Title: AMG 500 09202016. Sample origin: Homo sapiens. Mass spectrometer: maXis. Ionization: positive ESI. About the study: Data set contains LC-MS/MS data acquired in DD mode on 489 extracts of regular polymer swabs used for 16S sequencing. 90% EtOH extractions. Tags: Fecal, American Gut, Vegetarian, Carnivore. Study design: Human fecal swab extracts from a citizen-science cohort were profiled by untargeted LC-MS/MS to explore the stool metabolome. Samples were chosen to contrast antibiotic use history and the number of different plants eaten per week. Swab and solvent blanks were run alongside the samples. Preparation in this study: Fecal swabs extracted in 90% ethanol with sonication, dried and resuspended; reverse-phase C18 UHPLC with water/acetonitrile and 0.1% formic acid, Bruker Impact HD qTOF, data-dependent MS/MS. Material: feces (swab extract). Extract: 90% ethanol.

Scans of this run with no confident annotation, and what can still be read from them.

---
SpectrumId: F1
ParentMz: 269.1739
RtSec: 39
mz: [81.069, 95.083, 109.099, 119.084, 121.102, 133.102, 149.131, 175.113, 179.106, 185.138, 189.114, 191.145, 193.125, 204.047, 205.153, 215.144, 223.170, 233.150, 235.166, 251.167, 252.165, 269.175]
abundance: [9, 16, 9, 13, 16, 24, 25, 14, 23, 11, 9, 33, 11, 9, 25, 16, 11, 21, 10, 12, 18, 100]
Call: The ion is C15H25O4+.

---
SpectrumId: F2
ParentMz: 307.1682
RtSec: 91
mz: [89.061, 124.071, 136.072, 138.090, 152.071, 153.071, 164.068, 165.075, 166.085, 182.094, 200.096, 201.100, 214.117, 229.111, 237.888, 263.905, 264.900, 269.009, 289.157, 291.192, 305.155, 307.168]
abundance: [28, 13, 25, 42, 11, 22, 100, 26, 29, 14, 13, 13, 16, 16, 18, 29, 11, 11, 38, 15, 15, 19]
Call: Small ions: 153.071 C12H9+. No formula scored well. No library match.

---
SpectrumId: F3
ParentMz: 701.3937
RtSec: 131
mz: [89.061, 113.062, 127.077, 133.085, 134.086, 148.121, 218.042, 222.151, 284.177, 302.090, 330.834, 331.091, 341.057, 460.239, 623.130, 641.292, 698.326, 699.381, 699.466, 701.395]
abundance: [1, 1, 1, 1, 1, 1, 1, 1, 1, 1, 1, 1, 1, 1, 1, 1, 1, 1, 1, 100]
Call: The ion is C30H62NaO16+. This ion alone may not settle the call.

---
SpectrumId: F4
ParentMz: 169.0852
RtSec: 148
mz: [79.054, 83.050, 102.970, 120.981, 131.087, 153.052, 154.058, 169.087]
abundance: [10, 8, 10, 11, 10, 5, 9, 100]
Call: Ion formula probably C9H13O3+. This scan alone may not settle the call.

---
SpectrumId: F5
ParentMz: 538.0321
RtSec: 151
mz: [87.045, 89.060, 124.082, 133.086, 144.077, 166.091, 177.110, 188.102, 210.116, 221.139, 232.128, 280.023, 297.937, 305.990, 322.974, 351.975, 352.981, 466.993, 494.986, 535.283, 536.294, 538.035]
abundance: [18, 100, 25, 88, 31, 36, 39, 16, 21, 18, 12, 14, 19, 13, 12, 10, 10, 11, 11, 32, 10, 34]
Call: Small ions: 133.086 C6H13O3+, 89.060 C4H9O2+, 87.045 C4H7O2+. Possible markers: 133.086 (polyethylene glycol unit), 89.060 (polyethylene glycol unit). No formula scored well. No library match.

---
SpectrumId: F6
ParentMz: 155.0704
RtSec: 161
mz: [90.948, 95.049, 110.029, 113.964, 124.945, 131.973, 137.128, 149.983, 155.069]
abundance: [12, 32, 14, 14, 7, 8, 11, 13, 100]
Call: Mass differences fit C2H4O2 to 95.049. Small ions: 95.049 C6H7O+. No formula scored well. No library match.

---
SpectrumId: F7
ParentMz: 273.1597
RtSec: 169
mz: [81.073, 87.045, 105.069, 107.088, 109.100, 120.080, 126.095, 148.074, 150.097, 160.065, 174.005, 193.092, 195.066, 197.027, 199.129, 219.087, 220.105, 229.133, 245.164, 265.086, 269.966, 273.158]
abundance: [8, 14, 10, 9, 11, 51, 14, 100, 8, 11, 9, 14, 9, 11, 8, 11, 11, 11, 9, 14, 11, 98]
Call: Small ions: 120.080 C8H10N+, 87.045 C4H7O2+. Possible markers: 120.080 (phenylalanine immonium). No formula scored well. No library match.

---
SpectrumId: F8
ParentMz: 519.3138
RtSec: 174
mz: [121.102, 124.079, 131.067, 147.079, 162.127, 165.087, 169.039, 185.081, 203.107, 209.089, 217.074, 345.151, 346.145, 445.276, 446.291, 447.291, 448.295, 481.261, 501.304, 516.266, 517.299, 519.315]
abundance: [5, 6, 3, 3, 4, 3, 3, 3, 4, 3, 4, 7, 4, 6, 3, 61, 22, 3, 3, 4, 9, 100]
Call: Ion formula probably C24H48NaO10+.
Annotated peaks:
121.102 C9H13+
185.081 C9H13O4+
203.107 C13H15O2+
345.151 C14H26NaO8+ loss of C10H22O2
445.276 C21H42NaO8+ loss of C3H6O2
447.291 C21H44NaO8+ loss of C3H4O2
501.304 C24H46NaO9+ loss of H2O
519.315 C24H48NaO10+ precursor
